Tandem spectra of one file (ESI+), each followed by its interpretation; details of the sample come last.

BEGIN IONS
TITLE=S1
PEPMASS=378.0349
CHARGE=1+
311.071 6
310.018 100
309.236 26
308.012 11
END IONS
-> Reads as inorganic or metal-containing ion. This scan alone may not settle the call. Elutes at 1798 s. CE 35.

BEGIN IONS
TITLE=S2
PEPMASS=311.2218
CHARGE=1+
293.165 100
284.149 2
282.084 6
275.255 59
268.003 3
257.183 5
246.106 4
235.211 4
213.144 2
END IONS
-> Ion formula C18H31O4+; adduct and structure open. Another ion of the same compound would help confirm this. Some main peaks are unassigned, so the spectrum may be mixed. Elutes at 1803 s. CE 35.

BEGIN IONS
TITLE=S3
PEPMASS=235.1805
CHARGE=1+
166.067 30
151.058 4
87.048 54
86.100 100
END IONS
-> Ion formula probably C14H23N2O+. Some main peaks are unassigned, so the spectrum may be mixed. Elutes at 1793 s. CE 35.

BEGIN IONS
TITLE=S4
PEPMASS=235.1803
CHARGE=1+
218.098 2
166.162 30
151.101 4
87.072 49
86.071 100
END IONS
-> Ion formula probably C14H23N2O+. Some main peaks are unassigned, so the spectrum may be mixed. Elutes at 1797 s. CE 35.

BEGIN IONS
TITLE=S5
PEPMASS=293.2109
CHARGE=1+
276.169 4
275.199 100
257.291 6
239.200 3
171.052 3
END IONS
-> Ion formula probably C18H29O3+. This scan alone may not settle the call. Elutes at 1787 s. CE 35.
Peak assignments: 275.199 C18H27O2+ loss of H2O

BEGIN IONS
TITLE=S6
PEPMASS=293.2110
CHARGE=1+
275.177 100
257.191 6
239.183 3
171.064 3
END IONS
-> Ion formula C18H29O3+; adduct and structure open. This scan alone may not settle the call. Some main peaks are unassigned, so the spectrum may be mixed. Elutes at 1795 s. CE 35.

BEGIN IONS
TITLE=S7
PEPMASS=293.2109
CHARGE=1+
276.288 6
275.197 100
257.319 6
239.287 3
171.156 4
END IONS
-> Ion formula probably C18H29O3+. This scan alone may not settle the call. Elutes at 1791 s. CE 35.

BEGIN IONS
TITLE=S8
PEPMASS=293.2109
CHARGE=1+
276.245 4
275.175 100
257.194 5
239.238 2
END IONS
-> Ion formula C18H29O3+; adduct and structure open. This scan alone may not settle the call. Some main peaks are unassigned, so the spectrum may be mixed. Elutes at 1797 s. CE 35.

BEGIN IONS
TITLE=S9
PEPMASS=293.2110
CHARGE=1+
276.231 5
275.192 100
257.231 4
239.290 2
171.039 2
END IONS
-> Ion formula C18H29O3+; adduct and structure open. This scan alone may not settle the call. Some main peaks are unassigned, so the spectrum may be mixed. Elutes at 1807 s. CE 35.

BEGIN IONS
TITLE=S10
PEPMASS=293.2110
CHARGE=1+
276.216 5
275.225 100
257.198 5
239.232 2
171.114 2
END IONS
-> Ion formula C18H29O3+; adduct and structure open. This scan alone may not settle the call. Some main peaks are unassigned, so the spectrum may be mixed. Elutes at 1805 s. CE 35.

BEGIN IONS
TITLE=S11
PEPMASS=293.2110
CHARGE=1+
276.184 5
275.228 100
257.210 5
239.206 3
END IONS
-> Ion formula C18H29O3+; adduct and structure open. This scan alone may not settle the call. Some main peaks are unassigned, so the spectrum may be mixed. Elutes at 1798 s. CE 35.

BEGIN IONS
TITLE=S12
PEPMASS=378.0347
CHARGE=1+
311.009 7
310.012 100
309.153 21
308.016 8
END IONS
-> Reads as inorganic or metal-containing ion. This scan alone may not settle the call. Elutes at 1790 s. CE 35.

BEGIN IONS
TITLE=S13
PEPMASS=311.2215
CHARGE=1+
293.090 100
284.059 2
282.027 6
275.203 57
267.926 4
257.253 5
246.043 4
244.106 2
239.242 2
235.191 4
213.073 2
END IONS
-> Ion formula probably C18H31O4+. Another ion of the same compound would help confirm this. Some main peaks are unassigned, so the spectrum may be mixed. Elutes at 1800 s. CE 35.

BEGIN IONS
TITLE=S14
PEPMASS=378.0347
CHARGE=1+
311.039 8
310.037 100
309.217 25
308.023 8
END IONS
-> Reads as inorganic or metal-containing ion. This scan alone may not settle the call. Elutes at 1785 s. CE 35.

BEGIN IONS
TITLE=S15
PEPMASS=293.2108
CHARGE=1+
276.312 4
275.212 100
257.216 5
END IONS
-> Ion formula C18H29O3+; adduct and structure open. This scan alone may not settle the call. Some main peaks are unassigned, so the spectrum may be mixed. Elutes at 1800 s. CE 35.

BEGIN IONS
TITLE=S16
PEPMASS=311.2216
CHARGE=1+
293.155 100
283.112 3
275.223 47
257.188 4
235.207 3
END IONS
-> Ion formula C18H31O4+; adduct and structure open. Another ion of the same compound would help confirm this. Some main peaks are unassigned, so the spectrum may be mixed. Elutes at 1799 s. CE 35.

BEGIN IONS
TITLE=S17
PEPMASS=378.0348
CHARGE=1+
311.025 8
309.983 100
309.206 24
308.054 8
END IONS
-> Reads as inorganic or metal-containing ion. This scan alone may not settle the call. Elutes at 1807 s. CE 35.

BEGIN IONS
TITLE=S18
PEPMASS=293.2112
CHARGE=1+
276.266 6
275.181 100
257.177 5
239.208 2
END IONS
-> Ion formula C18H29O3+; adduct and structure open. This scan alone may not settle the call. Some main peaks are unassigned, so the spectrum may be mixed. Elutes at 1803 s. CE 35.

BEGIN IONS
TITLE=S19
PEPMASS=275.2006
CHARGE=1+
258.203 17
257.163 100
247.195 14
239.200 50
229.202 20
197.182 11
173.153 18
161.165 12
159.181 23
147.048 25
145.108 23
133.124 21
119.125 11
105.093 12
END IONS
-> Ion formula C18H27O2+; adduct and structure open. Another ion of the same compound would help confirm this. Some main peaks are unassigned, so the spectrum may be mixed. Elutes at 1804 s. CE 35.

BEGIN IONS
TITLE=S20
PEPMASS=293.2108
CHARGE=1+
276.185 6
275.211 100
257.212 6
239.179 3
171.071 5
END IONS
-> Ion formula probably C18H29O3+. This scan alone may not settle the call. Some main peaks are unassigned, so the spectrum may be mixed. Elutes at 1789 s. CE 35.

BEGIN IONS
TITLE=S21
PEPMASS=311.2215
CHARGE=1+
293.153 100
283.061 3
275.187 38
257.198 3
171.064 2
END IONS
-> Ion formula probably C18H31O4+. Another ion of the same compound would help confirm this. Some main peaks are unassigned, so the spectrum may be mixed. Elutes at 1787 s. CE 35.

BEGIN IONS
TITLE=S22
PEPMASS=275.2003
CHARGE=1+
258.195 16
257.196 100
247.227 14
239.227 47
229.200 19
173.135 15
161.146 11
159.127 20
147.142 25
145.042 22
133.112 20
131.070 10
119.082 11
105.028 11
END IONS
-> Ion formula C18H27O2+; adduct and structure open. Another ion of the same compound would help confirm this. Some main peaks are unassigned, so the spectrum may be mixed. Elutes at 1800 s. CE 35.

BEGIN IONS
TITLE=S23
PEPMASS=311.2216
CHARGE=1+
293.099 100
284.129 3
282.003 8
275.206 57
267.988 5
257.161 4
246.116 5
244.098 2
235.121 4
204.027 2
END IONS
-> Ion formula C18H31O4+; adduct and structure open. Another ion of the same compound would help confirm this. Some main peaks are unassigned, so the spectrum may be mixed. Elutes at 1805 s. CE 35.

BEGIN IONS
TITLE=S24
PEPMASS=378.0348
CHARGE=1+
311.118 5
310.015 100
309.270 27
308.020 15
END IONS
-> Reads as inorganic or metal-containing ion. This scan alone may not settle the call. Elutes at 1787 s. CE 35.

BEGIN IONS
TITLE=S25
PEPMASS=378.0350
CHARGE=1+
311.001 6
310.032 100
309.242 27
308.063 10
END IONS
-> Reads as inorganic or metal-containing ion. This scan alone may not settle the call. Elutes at 1792 s. CE 35.

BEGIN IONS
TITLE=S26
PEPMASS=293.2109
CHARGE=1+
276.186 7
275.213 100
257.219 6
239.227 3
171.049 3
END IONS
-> Ion formula probably C18H29O3+. This scan alone may not settle the call. Some main peaks are unassigned, so the spectrum may be mixed. Elutes at 1785 s. CE 35.

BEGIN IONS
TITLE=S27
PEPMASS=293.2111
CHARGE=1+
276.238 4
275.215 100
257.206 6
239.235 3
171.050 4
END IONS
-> Ion formula probably C18H29O3+. This scan alone may not settle the call. Some main peaks are unassigned, so the spectrum may be mixed. Elutes at 1793 s. CE 35.

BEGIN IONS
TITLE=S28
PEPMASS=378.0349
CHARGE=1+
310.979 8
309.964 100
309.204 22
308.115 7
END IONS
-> Reads as inorganic or metal-containing ion. Elutes at 1794 s. CE 35.

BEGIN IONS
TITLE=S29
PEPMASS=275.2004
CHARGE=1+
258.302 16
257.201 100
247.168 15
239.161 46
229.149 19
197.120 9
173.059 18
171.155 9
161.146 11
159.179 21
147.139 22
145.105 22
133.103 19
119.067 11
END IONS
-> Ion formula C18H27O2+; adduct and structure open. Another ion of the same compound would help confirm this. Some main peaks are unassigned, so the spectrum may be mixed. Elutes at 1806 s. CE 35.

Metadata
Listed for the study as a whole: Jatropha curcas, blank sample
Acquired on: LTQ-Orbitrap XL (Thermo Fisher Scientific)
This injection: dev stage: stage 2; isolate: KDRI2022_SE15_JC0002; organism: Jatropha curcas; tissue: fruit
Study: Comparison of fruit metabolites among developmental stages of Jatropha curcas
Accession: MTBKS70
